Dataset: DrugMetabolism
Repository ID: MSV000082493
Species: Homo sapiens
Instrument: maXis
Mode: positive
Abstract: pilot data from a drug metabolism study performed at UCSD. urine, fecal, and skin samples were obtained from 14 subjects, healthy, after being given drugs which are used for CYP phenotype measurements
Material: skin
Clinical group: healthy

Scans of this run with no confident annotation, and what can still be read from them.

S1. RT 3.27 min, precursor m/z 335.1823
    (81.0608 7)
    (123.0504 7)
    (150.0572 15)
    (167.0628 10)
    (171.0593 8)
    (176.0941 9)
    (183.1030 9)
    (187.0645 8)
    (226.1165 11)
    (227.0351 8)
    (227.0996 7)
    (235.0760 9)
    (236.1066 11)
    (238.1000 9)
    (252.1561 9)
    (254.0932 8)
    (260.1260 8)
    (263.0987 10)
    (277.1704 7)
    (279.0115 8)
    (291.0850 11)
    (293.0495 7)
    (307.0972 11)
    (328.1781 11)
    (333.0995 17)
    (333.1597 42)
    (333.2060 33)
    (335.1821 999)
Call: Best ion formula, uncertain: C17H28NaO5+. This ion alone may not settle the call.

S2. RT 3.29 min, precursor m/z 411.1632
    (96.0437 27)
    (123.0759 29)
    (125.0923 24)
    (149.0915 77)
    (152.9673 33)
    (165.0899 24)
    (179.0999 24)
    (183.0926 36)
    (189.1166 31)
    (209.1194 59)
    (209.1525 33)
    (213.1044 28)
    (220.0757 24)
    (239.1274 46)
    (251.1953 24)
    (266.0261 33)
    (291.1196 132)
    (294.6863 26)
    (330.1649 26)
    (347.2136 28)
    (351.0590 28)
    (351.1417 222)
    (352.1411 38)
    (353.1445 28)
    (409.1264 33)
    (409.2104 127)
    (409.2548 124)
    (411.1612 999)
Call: Best ion formula, uncertain: C18H28NaO9+. This scan alone may not settle the call.

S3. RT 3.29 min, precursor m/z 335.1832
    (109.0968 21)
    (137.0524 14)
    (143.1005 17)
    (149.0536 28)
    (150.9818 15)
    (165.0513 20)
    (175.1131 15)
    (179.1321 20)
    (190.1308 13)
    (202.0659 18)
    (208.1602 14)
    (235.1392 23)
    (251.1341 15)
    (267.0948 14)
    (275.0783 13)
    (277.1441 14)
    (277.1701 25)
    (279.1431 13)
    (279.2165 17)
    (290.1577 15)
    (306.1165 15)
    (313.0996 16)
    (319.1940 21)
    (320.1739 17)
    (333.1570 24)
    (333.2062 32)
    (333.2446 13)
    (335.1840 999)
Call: Best ion formula, uncertain: C17H28NaO5+. This ion alone may not settle the call.

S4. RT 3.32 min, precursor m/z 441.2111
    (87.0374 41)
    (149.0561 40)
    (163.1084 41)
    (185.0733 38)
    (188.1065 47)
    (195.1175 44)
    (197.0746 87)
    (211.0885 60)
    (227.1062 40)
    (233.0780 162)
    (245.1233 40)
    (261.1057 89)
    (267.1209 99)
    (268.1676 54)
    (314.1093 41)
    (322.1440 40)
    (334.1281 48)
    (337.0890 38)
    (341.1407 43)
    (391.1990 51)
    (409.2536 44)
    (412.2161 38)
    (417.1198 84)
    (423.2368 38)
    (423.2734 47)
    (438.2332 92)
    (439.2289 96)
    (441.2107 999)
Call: Best ion formula, uncertain: C20H34NaO9+. This scan alone may not settle the call.

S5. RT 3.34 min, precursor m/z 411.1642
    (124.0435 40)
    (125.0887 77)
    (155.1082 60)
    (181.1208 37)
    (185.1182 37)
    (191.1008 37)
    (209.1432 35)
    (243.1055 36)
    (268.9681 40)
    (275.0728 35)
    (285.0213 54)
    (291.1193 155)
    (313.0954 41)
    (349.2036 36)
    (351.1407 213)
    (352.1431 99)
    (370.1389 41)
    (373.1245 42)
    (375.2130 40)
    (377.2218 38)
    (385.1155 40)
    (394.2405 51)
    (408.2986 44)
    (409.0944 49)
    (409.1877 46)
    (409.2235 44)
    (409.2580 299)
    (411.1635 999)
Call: Best ion formula, uncertain: C18H28NaO9+. This scan alone may not settle the call.

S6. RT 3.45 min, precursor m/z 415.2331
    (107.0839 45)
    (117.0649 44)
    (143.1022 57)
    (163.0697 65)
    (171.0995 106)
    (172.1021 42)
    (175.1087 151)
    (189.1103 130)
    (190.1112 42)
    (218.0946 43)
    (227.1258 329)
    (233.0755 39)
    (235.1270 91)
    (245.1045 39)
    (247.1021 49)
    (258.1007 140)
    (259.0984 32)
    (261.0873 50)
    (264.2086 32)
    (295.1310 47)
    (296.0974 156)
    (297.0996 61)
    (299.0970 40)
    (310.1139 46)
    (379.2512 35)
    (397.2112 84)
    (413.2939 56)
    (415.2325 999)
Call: The ion is C21H35O8+. This scan alone may not settle the call.

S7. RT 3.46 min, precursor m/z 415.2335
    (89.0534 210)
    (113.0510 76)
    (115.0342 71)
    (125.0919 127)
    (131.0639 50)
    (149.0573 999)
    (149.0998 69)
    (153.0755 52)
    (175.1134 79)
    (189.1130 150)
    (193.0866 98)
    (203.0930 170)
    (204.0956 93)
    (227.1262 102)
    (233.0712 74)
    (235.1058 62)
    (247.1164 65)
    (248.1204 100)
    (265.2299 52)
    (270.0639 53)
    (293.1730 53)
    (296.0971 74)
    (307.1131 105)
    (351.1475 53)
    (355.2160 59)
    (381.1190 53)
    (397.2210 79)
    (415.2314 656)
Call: The ion is C21H35O8+. This scan alone may not settle the call. Much of the strong signal is not assigned to this ion.

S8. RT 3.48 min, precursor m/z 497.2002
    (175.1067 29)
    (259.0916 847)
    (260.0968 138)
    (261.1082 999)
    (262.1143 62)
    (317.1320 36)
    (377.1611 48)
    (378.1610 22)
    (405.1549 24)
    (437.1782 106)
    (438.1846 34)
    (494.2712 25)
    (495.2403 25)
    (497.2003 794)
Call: Best ion formula, uncertain: C22H34NaO11+. This scan alone may not settle the call. (p = 0.73).
Peak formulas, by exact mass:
259.0916 = C13H16NaO4+
377.1611 = C20H25O7+ (loss of C2H9NaO4)
497.2003 = precursor

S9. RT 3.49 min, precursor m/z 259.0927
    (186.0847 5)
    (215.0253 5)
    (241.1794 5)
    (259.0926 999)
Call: Best ion formula, uncertain: C13H16NaO4+. This scan alone may not settle the call.

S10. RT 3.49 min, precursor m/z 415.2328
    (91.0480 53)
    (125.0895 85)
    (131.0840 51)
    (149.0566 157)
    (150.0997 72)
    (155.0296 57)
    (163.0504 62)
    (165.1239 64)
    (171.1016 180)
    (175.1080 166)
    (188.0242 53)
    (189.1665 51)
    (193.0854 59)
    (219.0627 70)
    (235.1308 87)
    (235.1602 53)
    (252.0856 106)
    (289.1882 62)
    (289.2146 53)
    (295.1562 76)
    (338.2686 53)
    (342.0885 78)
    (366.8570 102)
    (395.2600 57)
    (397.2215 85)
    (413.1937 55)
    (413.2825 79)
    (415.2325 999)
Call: The ion is C21H35O8+. This scan alone may not settle the call.

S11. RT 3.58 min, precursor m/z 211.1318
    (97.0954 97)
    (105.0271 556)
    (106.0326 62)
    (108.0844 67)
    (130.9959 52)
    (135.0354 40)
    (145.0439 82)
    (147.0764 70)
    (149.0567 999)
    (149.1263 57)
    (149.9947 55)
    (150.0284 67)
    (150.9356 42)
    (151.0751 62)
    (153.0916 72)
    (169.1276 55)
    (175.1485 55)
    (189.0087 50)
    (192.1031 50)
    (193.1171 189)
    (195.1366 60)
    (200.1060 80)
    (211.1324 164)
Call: The ion is C12H19O3+. This scan alone may not settle the call. Much of the strong signal is not assigned to this ion.

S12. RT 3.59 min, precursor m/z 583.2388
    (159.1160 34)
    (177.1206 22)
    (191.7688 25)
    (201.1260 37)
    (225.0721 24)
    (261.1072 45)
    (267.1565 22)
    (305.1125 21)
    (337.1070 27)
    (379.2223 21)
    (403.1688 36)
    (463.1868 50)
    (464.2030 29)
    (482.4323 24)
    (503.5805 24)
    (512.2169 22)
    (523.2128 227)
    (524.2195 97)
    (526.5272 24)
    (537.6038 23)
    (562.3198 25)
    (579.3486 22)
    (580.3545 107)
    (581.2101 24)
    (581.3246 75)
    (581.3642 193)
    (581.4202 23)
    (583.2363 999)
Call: Best ion formula, uncertain: C26H40NaO13+. This scan alone may not settle the call. (p = 0.77).
Peak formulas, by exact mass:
159.1160 = C12H15+
225.0721 = C9H14NaO5+
261.1072 = C13H18NaO4+
337.1070 = C11H22NaO10+
403.1688 = C20H28NaO7+ (loss of C6H12O6)
463.1868 = C22H32NaO9+ (loss of C4H8O4)
523.2128 = C24H36NaO11+ (loss of C2H4O2)
583.2363 = precursor

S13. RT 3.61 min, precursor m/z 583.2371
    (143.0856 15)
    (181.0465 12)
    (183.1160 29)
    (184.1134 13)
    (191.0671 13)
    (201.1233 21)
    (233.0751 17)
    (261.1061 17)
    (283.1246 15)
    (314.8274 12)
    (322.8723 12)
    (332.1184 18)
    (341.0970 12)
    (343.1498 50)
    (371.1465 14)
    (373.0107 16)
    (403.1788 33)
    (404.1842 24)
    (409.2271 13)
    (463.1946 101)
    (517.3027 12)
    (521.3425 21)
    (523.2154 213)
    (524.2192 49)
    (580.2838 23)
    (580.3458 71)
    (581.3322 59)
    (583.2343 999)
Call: Best ion formula, uncertain: C26H40NaO13+. This scan alone may not settle the call. (p = 0.77).
Peak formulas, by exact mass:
143.0856 = C11H11+
181.0465 = C7H10NaO4+
183.1160 = C14H15+
191.0671 = C9H12NaO3+
201.1233 = C12H18NaO+
233.0751 = C11H14NaO4+
261.1061 = C13H18NaO4+
343.1498 = C18H24NaO5+
371.1465 = C19H24NaO6+
403.1788 = C15H31O12+ (loss of C11H9NaO)
583.2343 = precursor

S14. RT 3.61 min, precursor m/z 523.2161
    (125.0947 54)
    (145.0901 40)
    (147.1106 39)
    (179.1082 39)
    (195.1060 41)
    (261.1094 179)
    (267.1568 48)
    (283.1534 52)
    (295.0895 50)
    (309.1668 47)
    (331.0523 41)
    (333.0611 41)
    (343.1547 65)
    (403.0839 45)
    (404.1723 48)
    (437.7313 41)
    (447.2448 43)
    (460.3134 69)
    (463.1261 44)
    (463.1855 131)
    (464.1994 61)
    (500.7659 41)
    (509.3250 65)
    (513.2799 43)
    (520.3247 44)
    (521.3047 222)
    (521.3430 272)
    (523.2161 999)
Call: Best ion formula, uncertain: C24H36NaO11+. This scan alone may not settle the call.

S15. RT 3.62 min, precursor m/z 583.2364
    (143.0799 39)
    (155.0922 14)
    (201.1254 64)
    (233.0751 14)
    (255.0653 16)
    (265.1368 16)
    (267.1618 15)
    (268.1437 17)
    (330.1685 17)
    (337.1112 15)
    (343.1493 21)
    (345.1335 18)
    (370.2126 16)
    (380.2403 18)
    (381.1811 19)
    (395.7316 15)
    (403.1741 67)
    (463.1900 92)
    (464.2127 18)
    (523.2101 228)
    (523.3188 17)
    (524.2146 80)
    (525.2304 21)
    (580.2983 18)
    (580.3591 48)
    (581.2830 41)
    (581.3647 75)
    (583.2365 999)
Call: Best ion formula, uncertain: C26H40NaO13+. This scan alone may not settle the call. (p = 0.77).
Peak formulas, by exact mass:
233.0751 = C11H14NaO4+
255.0653 = C15H11O4+
343.1493 = C18H24NaO5+
403.1741 = C20H28NaO7+ (loss of C6H12O6)
523.2101 = C24H36NaO11+ (loss of C2H4O2)
583.2365 = precursor

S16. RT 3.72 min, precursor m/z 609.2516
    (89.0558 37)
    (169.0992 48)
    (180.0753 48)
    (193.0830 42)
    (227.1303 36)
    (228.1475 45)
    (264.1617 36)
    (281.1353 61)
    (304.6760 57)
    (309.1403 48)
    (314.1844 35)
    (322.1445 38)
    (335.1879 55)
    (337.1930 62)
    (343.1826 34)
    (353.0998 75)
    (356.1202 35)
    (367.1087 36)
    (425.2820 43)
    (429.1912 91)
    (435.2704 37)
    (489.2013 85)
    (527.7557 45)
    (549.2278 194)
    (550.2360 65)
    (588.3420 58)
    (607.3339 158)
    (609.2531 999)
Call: Best ion formula, uncertain: C28H42NaO13+. This scan alone may not settle the call.

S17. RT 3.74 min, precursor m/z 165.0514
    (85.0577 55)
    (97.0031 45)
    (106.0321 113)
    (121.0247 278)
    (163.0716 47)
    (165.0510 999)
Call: Best ion formula, uncertain: C7H10NaO3+. (p = 0.68).
Peak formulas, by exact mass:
121.0247 = C5H6NaO2+ (loss of C2H4O)
165.0510 = precursor

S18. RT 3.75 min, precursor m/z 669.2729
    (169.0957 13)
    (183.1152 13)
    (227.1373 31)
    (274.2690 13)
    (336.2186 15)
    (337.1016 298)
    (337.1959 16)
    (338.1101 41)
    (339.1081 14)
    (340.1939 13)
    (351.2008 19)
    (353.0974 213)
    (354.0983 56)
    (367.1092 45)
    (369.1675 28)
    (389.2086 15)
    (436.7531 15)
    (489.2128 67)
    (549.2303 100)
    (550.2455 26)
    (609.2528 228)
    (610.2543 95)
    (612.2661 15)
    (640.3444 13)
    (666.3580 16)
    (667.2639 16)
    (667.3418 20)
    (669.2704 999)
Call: Precursor loses C2H4O2 to 609.2528, C6H12O6 to 489.2128. Formula: undetermined. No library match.

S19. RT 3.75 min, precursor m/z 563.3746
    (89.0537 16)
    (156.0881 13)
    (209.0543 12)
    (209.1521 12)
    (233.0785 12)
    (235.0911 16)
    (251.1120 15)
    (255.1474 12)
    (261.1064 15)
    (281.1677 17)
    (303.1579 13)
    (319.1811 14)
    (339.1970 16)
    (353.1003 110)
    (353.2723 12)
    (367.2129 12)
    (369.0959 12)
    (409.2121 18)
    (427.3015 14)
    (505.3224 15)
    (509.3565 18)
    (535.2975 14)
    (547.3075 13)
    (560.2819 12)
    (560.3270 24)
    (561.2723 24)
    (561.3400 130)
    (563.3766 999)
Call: Best ion formula, uncertain: C27H56NaO10+. This ion alone may not settle the call.
